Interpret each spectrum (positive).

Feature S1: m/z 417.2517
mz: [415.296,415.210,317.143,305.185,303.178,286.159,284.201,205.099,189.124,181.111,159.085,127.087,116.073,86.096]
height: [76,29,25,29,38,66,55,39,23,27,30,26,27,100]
label: [null,null,null,"C17H25N2O3+","C16H23N4O2+","C21H20N+","C19H26NO+",null,"C8H17N2O3+",null,null,"C6H11N2O+",null,"C5H12N+"]
Assignment: C22H33N4O4+; most likely C22H32N4O4 as [M+H]+. No structure assigned. This scan alone may not settle the call. Estimated probability 0.81. tR 3.4 min.
Possible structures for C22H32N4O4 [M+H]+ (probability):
CC(C)CC(NC(=O)C(NC(=O)C(N)Cc1c[nH]c2ccccc12)C(C)C)C(=O)O, p=0.10
CCC(C)C(NC(=O)C(NC(=O)C(N)Cc1c[nH]c2ccccc12)C(C)C)C(=O)O, p=0.07
other, p=0.83

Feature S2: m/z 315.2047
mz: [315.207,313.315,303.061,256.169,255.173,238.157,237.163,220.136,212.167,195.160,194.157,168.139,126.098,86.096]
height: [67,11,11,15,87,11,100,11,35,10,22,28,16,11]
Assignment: Fragments with one fitting formula: 86.096 C5H12N+. No confident formula. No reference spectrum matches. tR 3.3 min.

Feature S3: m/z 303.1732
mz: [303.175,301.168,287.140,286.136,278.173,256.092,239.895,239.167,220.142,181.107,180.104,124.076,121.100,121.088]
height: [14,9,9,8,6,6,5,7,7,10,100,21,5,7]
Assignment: Tentative composition C17H23N2O3+. This scan alone may not settle the call. Much of the strong signal is not assigned to this ion. tR 3.3 min.

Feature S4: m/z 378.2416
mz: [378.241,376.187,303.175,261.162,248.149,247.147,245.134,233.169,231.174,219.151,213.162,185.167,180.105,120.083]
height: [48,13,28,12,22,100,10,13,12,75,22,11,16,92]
label: ["precursor",null,null,"C15H21N2O2+",null,null,"C19H17+",null,"C16H23O+","C13H19N2O+",null,"C10H21N2O+",null,null]
Assignment: Tentative composition C20H32N3O4+. Estimated probability 0.68. tR 3.2 min.
Possible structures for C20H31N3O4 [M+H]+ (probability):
Phe-Val-Leu, CC(C)CC(NC(=O)C(NC(=O)C(N)Cc1ccccc1)C(C)C)C(=O)O, p=0.27
Phe-Val-Ile, CCC(C)C(NC(=O)C(NC(=O)C(N)Cc1ccccc1)C(C)C)C(=O)O, p=0.05
CCCC(NC(=O)C(N)Cc1ccccc1)C(=O)NC(CC(C)C)C(=O)O (in silico), p=0.04
other, p=0.64

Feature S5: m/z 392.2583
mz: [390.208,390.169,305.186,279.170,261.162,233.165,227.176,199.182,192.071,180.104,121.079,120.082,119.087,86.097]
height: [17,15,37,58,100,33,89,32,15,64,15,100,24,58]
label: [null,null,"C17H25N2O3+ loss of C4H9NO","C15H23N2O3+",null,"C14H21N2O+","C12H23N2O2+","C11H23N2O+",null,"C10H14NO2+",null,"C8H10N+","C9H11+","C5H12N+"]
Assignment: Tentative composition C21H34N3O4+. This scan alone may not settle the call. Estimated probability 0.74. tR 3.4 min.

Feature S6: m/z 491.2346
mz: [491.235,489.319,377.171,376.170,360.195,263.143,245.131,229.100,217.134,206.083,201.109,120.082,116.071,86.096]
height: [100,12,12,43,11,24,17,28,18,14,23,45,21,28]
label: ["precursor",null,"C23H25N2OS+","C19H26N3O3S+",null,null,null,null,"C13H17N2O+",null,null,"C8H10N+","C5H10NO2+","C5H12N+"]
Assignment: C24H35N4O5S+; most likely C24H34N4O5S as [M+H]+. No structure assigned. Likely class: Polypeptides. Estimated probability 0.88. tR 3.3 min.
Possible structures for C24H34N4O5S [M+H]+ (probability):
CSCCC(N)C(=O)N1CCCC1C(=O)NC(Cc1ccccc1)C(=O)N1CCCC1C(=O)O (in silico), p=0.22
other, p=0.78

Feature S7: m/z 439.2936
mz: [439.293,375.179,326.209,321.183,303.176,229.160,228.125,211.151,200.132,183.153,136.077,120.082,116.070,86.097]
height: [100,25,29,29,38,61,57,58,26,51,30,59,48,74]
label: ["precursor",null,null,null,null,"C16H21O+","C11H18NO4+",null,null,null,"C8H10NO+","C8H10N+","C5H10NO2+","C5H12N+"]
Assignment: C22H39N4O5+; most likely C22H38N4O5 as [M+H]+. No structure assigned. This scan alone may not settle the call. Estimated probability 0.86. tR 3.4 min.
Possible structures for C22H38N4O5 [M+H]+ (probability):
CCC(C)C(N)C(=O)N1CCCC1C(=O)NC(CC(C)C)C(=O)N1CCCC1C(=O)O (in silico), p=0.06
CC(C)CC(N)C(=O)N1CCCC1C(=O)NC(CC(C)C)C(=O)N1CCCC1C(=O)O (in silico), p=0.05
CCC(C)C(NC(=O)C1CCCN1C(=O)C(N)CC(C)C)C(=O)N1CCCC1C(=O)O (in silico), p=0.03
other, p=0.86

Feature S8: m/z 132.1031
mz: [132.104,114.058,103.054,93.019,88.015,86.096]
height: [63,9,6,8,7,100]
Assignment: Fragments with one fitting formula: 86.096 C5H12N+. Candidate ion formulas, none certain: C6H14NO2+ (score 0.21, explains 48%). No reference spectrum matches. tR 3.4 min.

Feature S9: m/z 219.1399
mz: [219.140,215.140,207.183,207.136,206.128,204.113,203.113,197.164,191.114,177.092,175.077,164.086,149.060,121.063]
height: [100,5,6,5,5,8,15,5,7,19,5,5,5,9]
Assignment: Tentative composition C14H19O2+. This scan alone may not settle the call. tR 3.2 min.

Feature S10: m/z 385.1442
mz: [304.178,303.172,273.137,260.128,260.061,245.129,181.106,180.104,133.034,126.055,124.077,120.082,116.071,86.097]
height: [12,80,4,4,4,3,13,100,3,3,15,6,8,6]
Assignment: Fragments with one fitting formula: 116.071 C5H10NO2+, 86.097 C5H12N+. No confident formula. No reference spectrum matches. tR 3.2 min.

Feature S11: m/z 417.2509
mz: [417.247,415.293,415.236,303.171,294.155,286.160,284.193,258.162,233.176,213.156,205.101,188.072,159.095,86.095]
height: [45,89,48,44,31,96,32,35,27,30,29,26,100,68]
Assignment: Fragments with one fitting formula: 86.095 C5H12N+. No confident formula. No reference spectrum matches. tR 3.3 min.

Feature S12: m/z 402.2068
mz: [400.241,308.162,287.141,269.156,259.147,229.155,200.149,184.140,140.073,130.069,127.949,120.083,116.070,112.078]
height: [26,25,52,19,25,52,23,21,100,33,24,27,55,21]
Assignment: Tentative composition C21H28N3O5+. This scan alone may not settle the call. tR 3.4 min.

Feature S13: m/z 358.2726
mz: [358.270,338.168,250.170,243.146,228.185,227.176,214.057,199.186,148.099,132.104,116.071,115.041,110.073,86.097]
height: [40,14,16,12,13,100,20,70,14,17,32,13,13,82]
label: ["precursor",null,null,null,null,"C12H23N2O2+",null,null,null,null,"C5H10NO2+",null,null,"C5H12N+"]
Assignment: Composition C18H36N3O4+; not identified further. This scan alone may not settle the call. Estimated probability 0.93. tR 3.2 min.
Possible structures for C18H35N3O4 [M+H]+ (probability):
Leu-leu-leu, CC(C)CC(N)C(=O)NC(CC(C)C)C(=O)NC(CC(C)C)C(=O)O, p=0.16
Ile-Ile-Ile, CCC(C)C(N)C(=O)NC(C(=O)NC(C(=O)O)C(C)CC)C(C)CC, p=0.06
Leu-Ile-Ile, CCC(C)C(NC(=O)C(NC(=O)C(N)CC(C)C)C(C)CC)C(=O)O, p=0.06
Leu-Leu-Ile, CCC(C)C(NC(=O)C(CC(C)C)NC(=O)C(N)CC(C)C)C(=O)O, p=0.05
Ile-Ile-Leu, CCC(C)C(N)C(=O)NC(C(=O)NC(CC(C)C)C(=O)O)C(C)CC, p=0.04
other, p=0.63

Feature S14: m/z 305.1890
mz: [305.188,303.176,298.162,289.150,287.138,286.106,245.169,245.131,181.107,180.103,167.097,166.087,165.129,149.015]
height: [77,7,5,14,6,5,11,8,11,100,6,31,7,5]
label: ["precursor",null,null,null,null,null,null,"C14H17N2O2+ loss of C3H8O",null,"C10H14NO2+",null,"C9H12NO2+",null,null]
Assignment: C17H25N2O3+; most likely C17H24N2O3 as [M+H]+. No structure assigned. This scan alone may not settle the call. Estimated probability 0.78. tR 3.4 min.

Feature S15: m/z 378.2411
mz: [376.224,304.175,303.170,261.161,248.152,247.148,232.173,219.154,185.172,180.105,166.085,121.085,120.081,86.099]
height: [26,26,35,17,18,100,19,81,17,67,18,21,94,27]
label: [null,null,"C17H23N2O3+ loss of C3H9NO","C15H21N2O2+",null,"C19H19+",null,null,null,null,"C9H12NO2+",null,"C8H10N+",null]
Assignment: C20H32N3O4+; most likely C20H31N3O4 as [M+H]+. No structure assigned. Estimated probability 0.71. tR 3.2 min.
Possible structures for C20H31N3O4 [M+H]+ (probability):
Phe-Val-Leu, CC(C)CC(NC(=O)C(NC(=O)C(N)Cc1ccccc1)C(C)C)C(=O)O, p=0.31
Phe-Val-Ile, CCC(C)C(NC(=O)C(NC(=O)C(N)Cc1ccccc1)C(C)C)C(=O)O, p=0.03
other, p=0.66

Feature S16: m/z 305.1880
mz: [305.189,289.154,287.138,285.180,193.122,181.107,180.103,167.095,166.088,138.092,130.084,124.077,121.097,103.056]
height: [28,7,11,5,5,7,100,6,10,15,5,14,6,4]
label: ["precursor","C16H21N2O3+ loss of CH4",null,null,"C12H17O2+",null,"C10H14NO2+",null,"C9H12NO2+","C8H12NO+",null,null,"C4H13N2O2+","C8H7+"]
Assignment: Tentative composition C17H25N2O3+. This scan alone may not settle the call. Estimated probability 0.72. tR 3.4 min.

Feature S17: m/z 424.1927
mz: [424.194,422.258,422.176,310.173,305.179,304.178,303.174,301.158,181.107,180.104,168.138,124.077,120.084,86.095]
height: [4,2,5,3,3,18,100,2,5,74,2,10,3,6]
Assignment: Fragments with one fitting formula: 124.077 C7H10NO+, 86.095 C5H12N+. No confident formula. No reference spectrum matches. tR 3.2 min.

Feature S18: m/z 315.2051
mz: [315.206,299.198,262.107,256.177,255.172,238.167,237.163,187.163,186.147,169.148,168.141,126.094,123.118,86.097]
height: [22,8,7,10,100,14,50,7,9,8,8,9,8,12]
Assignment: Candidate ion formulas, none certain: C19H27N2O2+ (score 0.65, explains 52%). The first would be C19H26N2O2 as [M+H]+. Assuming C19H27N2O2+: assigned ions: 255.172 C18H23O+, 237.163 C18H21+, 186.147 C10H20NO2+, 123.118 C9H15+, 86.097 C5H12N+. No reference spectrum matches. tR 3.4 min.

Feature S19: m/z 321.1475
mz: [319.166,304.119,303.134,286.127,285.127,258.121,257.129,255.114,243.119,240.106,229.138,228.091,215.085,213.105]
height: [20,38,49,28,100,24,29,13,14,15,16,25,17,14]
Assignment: Losses from the precursor: NH3 to 304.119, 2 H2O to 285.127, CH2O2 + H2O to 257.129. No confident formula. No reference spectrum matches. tR 3.2 min.

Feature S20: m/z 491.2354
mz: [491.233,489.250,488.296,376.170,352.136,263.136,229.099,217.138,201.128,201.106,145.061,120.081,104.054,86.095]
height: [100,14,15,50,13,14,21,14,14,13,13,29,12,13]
label: ["precursor",null,null,"C19H26N3O3S+",null,"C9H19N4O5+",null,"C10H21N2OS+","C14H17O+","C9H17N2OS+","C5H9N2O3+","C8H10N+","C4H10NS+","C5H12N+"]
Assignment: Tentative composition C24H35N4O5S+. This scan alone may not settle the call. Estimated probability 0.77. tR 3.4 min.
Possible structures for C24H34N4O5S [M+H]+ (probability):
CSCCC(N)C(=O)N1CCCC1C(=O)NC(Cc1ccccc1)C(=O)N1CCCC1C(=O)O (in silico), p=0.08
CSCCC(NC(=O)C1CCCN1)C(=O)NC(Cc1ccccc1)C(=O)N1CCCC1C(=O)O (in silico), p=0.03
other, p=0.89

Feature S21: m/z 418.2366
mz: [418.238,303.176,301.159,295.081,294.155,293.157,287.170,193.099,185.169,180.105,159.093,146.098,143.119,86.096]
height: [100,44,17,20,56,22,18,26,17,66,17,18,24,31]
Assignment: Fragments with one fitting formula: 86.096 C5H12N+. No confident formula. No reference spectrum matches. tR 3.2 min.

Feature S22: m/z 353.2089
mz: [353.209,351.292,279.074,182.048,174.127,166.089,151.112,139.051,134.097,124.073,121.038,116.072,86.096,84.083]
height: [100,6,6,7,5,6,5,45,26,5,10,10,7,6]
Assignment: Fragments with one fitting formula: 116.072 C5H10NO2+, 86.096 C5H12N+. No confident formula. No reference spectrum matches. tR 3.2 min.

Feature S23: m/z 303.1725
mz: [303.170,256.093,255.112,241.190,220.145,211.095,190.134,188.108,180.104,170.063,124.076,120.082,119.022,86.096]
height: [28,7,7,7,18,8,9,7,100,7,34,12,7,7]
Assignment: Tentative composition C17H23N2O3+. This scan alone may not settle the call. Much of the strong signal is not assigned to this ion. tR 3.2 min.

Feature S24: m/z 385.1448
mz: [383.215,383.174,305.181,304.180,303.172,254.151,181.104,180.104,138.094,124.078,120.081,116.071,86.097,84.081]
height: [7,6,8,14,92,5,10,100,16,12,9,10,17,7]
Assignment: Fragments with one fitting formula: 116.071 C5H10NO2+, 86.097 C5H12N+, 84.081 C5H10N+. No confident formula. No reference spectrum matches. tR 3.2 min.

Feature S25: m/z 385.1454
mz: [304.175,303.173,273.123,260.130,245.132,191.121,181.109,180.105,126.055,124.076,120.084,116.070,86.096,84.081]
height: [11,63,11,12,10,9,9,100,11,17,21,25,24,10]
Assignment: Fragments with one fitting formula: 116.070 C5H10NO2+, 86.096 C5H12N+, 84.081 C5H10N+. No confident formula. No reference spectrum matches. tR 3.2 min.

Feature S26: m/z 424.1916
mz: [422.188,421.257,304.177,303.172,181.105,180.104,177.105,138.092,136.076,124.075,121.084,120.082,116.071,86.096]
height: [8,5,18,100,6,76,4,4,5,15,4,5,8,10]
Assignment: Fragments with one fitting formula: 116.071 C5H10NO2+, 86.096 C5H12N+. No confident formula. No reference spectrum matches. tR 3.3 min.

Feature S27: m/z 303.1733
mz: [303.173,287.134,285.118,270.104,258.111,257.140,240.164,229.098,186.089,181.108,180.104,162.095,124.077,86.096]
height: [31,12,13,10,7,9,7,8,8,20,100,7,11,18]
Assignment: Tentative composition C17H23N2O3+. This scan alone may not settle the call. Much of the strong signal is not assigned to this ion. tR 3.2 min.

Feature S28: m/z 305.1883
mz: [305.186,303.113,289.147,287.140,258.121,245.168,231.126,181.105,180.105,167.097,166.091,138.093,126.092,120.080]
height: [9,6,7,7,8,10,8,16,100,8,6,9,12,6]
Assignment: Tentative composition C17H25N2O3+. This scan alone may not settle the call. Much of the strong signal is not assigned to this ion. tR 3.4 min.

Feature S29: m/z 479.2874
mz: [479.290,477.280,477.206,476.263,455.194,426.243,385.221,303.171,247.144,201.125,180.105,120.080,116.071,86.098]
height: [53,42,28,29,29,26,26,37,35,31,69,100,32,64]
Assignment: Fragments with one fitting formula: 116.071 C5H10NO2+, 86.098 C5H12N+. No confident formula. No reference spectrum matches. tR 3.3 min.

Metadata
Organism or sample type: Mus musculus
MS platform: maXis
Preparation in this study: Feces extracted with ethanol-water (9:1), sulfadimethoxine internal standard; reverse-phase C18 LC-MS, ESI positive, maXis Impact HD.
Material: feces
Time: 11 months
Genotype: Cd8a knockout
Treatment: high-fat diet
Extract: ethanol-water (9:1)
Health: NASH, HCC, CD8KO
Antibiotics: none
Method: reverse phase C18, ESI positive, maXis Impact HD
Strain: C57Bl/6
Dataset: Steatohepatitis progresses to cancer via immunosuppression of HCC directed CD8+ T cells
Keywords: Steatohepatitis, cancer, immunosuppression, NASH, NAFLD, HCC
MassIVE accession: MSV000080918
